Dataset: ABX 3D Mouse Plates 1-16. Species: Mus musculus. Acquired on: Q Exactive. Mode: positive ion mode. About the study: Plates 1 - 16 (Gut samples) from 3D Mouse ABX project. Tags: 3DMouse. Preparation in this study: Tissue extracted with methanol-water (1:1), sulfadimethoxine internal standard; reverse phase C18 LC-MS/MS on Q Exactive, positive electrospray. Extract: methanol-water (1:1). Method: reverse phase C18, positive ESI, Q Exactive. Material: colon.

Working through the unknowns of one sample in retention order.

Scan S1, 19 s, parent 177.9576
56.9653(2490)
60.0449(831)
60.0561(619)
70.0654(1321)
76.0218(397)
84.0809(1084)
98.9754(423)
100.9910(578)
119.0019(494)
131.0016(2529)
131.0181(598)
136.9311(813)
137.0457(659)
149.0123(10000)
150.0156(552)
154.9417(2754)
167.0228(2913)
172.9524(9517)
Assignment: Reads as inorganic or metal-containing ion. This scan alone may not settle the call. (p = 0.78)

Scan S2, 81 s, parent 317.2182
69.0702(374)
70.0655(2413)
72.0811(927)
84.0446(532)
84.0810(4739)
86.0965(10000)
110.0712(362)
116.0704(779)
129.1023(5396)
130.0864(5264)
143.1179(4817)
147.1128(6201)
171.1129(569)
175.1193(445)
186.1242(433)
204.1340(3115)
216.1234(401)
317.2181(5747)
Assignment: [M+H]+ of C14H28N4O4; a weak lead is isoleucylglycyllysine, CCC(C)C(N)C(=O)NCC(=O)NC(CCCCN)C(=O)O or something close to it. Likely class: Polypeptides. (p = 0.51).
Assigned peaks: 317.2181 precursor | 216.1234 C10H18NO4+ | 204.1340 C8H18N3O3+ | 186.1242 C8H16N3O2+ | 175.1193 C6H15N4O2+ | 171.1129 C8H15N2O2+ | 147.1128 C6H15N2O2+ | 143.1179 C7H15N2O+ | 130.0864 C6H12NO2+ | 129.1023 C6H13N2O+ | 116.0704 C5H10NO2+ | 86.0965 C5H12N+ | 84.0810 C5H10N+ | 84.0446 C4H6NO+ | 72.0811 C4H10N+ | 70.0655 C4H8N+
Possible structures for C14H28N4O4 [M+H]+ (probability): 15% leucylglycyllysine, CC(C)CC(N)C(=O)NCC(=O)NC(CCCCN)C(=O)O | 6% isoleucylglycyllysine, CCC(C)C(N)C(=O)NCC(=O)NC(CCCCN)C(=O)O | 79% not listed

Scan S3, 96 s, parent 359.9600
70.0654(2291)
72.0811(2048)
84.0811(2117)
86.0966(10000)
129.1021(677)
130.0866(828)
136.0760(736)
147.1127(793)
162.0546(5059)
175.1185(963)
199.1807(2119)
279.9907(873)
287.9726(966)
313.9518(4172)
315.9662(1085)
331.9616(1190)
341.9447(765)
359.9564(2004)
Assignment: Small ions: 147.1127 C6H15N2O2+, 136.0760 C8H10NO+, 130.0866 C6H12NO2+, 129.1021 C6H13N2O+, 86.0966 C5H12N+, 84.0811 C5H10N+, 72.0811 C4H10N+, 70.0654 C4H8N+. No formula scored well. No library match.
